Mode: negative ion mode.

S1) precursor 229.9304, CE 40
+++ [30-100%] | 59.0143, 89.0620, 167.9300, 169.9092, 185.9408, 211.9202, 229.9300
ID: Reads as inorganic or metal-containing ion. Estimated probability 0.80. It comes off at 147 s.

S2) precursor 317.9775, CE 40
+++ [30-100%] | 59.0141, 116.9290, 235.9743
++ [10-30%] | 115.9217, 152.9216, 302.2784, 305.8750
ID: Probably not a sample metabolite as such: salt cluster ion, C6H11NO8PNaK-. Estimated probability 0.82. It comes off at 147 s.

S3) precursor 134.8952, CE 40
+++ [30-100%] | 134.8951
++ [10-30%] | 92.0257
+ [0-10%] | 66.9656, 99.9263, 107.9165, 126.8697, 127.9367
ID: Reads as inorganic or metal-containing ion. Estimated probability 0.65. It comes off at 148 s.

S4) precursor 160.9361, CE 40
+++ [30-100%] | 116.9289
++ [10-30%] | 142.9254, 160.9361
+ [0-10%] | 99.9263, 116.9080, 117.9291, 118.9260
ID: Reads as inorganic or metal-containing ion. Estimated probability 0.80. It comes off at 148 s.

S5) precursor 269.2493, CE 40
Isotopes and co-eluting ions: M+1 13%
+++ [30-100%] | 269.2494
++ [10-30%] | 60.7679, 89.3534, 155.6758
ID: Tentative composition C17H33O2-. A better scan would help confirm this. It comes off at 150 s.

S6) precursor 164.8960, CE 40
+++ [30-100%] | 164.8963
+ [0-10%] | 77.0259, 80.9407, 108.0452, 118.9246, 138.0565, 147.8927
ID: Reads as inorganic or metal-containing ion. A better scan would help confirm this. Estimated probability 0.78. It comes off at 150 s.

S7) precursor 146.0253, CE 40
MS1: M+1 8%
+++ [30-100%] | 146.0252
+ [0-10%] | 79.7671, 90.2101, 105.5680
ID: Ion formula C8H4NO2-; adduct and structure open. A better scan would help confirm this. It comes off at 151 s.

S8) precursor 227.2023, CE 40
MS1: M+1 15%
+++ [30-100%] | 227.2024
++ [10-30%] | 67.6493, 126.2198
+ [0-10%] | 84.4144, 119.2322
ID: Tentative composition C14H27O2-. A better scan would help confirm this. It comes off at 151 s.

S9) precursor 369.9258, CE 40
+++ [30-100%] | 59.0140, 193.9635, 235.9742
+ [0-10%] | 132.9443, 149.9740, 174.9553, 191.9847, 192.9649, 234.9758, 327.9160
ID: Reads as inorganic or metal-containing ion. Estimated probability 0.80. It comes off at 152 s.

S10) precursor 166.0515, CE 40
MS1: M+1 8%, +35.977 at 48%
+++ [30-100%] | 108.0459 [C6H6NO- loss of C2H2O2], 138.0565 [C7H8NO2- loss of CO], 166.0510 [precursor]
+ [0-10%] | 136.0402 [C7H6NO2- loss of CH2O]
ID: [M-H]- of C8H9NO3; best candidate, uncertain: Pyridoxal, Cc1ncc(CO)c(C=O)c1O. Class: Pyridines and derivatives. Estimated probability 0.69. It comes off at 152 s.
Chance of each structure for C8H9NO3 [M-H]-: Pyridoxal, Cc1ncc(CO)c(C=O)c1O 69%; 6-methyl-1,3-dihydrofuro[3,4-c]pyridine-3,7-diol, Cc1ncc2c(c1O)COC2O 7%; 3-hydroxy-5-(hydroxymethyl)-4-methylpyridine-2-carbaldehyde, Cc1c(CO)cnc(C=O)c1O 4%; none of these 20%

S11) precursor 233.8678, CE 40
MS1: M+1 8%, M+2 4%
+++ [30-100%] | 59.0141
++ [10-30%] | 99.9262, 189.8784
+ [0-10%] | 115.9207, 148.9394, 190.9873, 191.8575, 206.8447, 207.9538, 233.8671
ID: Reads as inorganic or metal-containing ion. Estimated probability 0.80. It comes off at 153 s.

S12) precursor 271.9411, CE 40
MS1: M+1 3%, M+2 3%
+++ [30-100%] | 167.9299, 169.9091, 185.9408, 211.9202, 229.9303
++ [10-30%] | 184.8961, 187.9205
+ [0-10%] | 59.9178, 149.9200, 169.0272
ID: Reads as inorganic or metal-containing ion. Estimated probability 0.80. It comes off at 154 s.

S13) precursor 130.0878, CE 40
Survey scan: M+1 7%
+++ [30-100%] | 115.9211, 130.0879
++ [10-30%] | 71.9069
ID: Ion formula C6H12NO2-; adduct and structure open. A better scan would help confirm this. It comes off at 154 s.

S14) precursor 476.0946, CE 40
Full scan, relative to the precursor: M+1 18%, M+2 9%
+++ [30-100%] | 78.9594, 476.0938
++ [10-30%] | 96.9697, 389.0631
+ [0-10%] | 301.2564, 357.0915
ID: Reads as inorganic or metal-containing ion. Estimated probability 0.80. It comes off at 155 s.

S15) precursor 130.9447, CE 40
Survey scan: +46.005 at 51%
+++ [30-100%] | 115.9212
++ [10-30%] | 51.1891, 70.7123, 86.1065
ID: Reads as inorganic or metal-containing ion. A better scan would help confirm this. Estimated probability 0.78. It comes off at 155 s.

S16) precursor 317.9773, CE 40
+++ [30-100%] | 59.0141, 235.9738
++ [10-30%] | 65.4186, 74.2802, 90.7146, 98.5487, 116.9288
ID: Probably not a sample metabolite as such: salt cluster ion, C6H11NO8PNaK-. Estimated probability 0.83. It comes off at 157 s.

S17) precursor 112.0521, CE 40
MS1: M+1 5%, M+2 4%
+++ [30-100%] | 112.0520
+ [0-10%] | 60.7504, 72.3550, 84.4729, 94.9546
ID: Tentative composition C4H6N3O-. A better scan would help confirm this. It comes off at 157 s.

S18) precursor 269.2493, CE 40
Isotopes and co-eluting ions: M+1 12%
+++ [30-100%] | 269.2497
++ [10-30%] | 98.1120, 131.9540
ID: Tentative composition C17H33O2-. A better scan would help confirm this. It comes off at 160 s.

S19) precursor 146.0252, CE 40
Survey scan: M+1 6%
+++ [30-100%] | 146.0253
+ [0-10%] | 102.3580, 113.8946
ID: Tentative composition C8H4NO2-. A better scan would help confirm this. It comes off at 161 s.

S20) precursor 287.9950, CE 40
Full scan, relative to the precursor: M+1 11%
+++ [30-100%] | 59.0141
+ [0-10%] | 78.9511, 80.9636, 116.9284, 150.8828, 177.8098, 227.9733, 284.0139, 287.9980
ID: Formula candidates: C8H8N3O5P2- (score 0.12, explains 46%). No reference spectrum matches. It comes off at 161 s.

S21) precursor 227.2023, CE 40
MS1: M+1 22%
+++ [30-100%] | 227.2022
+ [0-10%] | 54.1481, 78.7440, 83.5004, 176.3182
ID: Tentative composition C14H27O2-. A better scan would help confirm this. It comes off at 162 s.

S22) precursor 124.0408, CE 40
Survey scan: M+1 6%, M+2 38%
+++ [30-100%] | 66.0350 [C4H4N- loss of C2H2O2], 94.0301 [C5H4NO- loss of CH2O], 124.0411 [precursor]
++ [10-30%] | 114.1653
ID: Likely formula C6H7NO2 ([M-H]-, ion C6H6NO2-). Class: Organooxygen compounds. Estimated probability 0.99. It comes off at 163 s.
Chance of each structure for C6H7NO2 [M-H]-: 5-(hydroxymethyl)-1H-pyrrole-2-carbaldehyde, O=Cc1ccc(CO)[nH]1 33%; 4-(hydroxymethyl)-1H-pyrrole-2-carbaldehyde, O=Cc1cc(CO)c[nH]1 11%; 3-(hydroxymethyl)-1H-pyrrole-2-carbaldehyde, O=Cc1[nH]ccc1CO 3%; none of these 53%

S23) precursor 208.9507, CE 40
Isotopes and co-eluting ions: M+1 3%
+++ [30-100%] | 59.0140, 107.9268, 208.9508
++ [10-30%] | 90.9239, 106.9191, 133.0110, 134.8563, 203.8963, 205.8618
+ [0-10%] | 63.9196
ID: Reads as inorganic or metal-containing ion. Estimated probability 0.80. It comes off at 163 s.

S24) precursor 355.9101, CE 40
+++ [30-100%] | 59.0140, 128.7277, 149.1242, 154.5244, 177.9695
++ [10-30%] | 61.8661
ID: Reads as inorganic or metal-containing ion. A better scan would help confirm this. Estimated probability 0.78. It comes off at 164 s.

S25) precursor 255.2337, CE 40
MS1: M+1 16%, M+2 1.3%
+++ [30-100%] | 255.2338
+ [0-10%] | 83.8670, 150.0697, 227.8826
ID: Ion formula C16H31O2-; adduct and structure open. It comes off at 165 s.

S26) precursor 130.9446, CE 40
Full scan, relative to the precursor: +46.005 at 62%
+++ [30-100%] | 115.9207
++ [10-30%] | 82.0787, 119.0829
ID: Reads as inorganic or metal-containing ion. A better scan would help confirm this. Estimated probability 0.78. It comes off at 165 s.

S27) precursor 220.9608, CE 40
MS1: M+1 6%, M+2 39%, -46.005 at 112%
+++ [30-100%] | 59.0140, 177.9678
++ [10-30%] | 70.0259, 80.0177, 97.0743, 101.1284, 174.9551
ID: Reads as inorganic or metal-containing ion. A better scan would help confirm this. Estimated probability 0.78. It comes off at 166 s.

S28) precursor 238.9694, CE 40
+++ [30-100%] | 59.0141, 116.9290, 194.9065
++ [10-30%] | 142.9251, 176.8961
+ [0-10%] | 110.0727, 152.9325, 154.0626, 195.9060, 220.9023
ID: No formula scored well. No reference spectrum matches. The spectrum may be mixed. It comes off at 166 s.

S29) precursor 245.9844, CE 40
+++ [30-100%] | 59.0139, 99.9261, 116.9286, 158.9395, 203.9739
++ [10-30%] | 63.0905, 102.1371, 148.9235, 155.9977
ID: Reads as inorganic or metal-containing ion. Estimated probability 0.80. It comes off at 167 s.

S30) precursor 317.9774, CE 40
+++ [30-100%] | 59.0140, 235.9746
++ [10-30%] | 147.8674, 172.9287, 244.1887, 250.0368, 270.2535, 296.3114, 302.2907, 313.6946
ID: Probably not a sample metabolite as such: salt cluster ion, C6H11NO8PNaK-. A better scan would help confirm this. Estimated probability 0.93. It comes off at 167 s.

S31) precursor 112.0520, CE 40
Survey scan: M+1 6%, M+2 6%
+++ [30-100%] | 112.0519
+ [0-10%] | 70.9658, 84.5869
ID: Tentative composition C4H6N3O-. A better scan would help confirm this. It comes off at 168 s.

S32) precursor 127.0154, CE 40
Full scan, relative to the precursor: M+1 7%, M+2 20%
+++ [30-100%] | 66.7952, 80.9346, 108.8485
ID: Tentative composition C4H3N2O3-. A better scan would help confirm this. Much of the strong signal is not assigned to this ion. It comes off at 168 s.

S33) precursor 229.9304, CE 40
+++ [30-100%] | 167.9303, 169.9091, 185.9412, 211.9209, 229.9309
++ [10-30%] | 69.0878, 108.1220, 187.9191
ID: Reads as inorganic or metal-containing ion. Estimated probability 0.80. It comes off at 168 s.

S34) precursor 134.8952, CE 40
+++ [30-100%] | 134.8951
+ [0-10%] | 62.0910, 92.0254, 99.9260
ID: Reads as inorganic or metal-containing ion. A better scan would help confirm this. Estimated probability 0.73. It comes off at 169 s.

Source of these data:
Species: Mus musculus
MS platform: Thermo Q Exactive HF hybrid Orbitrap
Study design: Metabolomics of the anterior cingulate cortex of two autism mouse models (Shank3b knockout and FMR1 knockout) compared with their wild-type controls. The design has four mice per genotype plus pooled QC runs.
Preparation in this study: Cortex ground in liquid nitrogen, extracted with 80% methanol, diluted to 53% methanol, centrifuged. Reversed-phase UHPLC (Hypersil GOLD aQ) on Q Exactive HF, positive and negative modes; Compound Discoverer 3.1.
Sample metadata: genotype: Shank3b knockout; material: anterior cingulate cortex; treatment: KO; chromatography: Reversed phase; Thermo Hypersil GOLD aQ (100 x 2.1mm,1.9um)
Project: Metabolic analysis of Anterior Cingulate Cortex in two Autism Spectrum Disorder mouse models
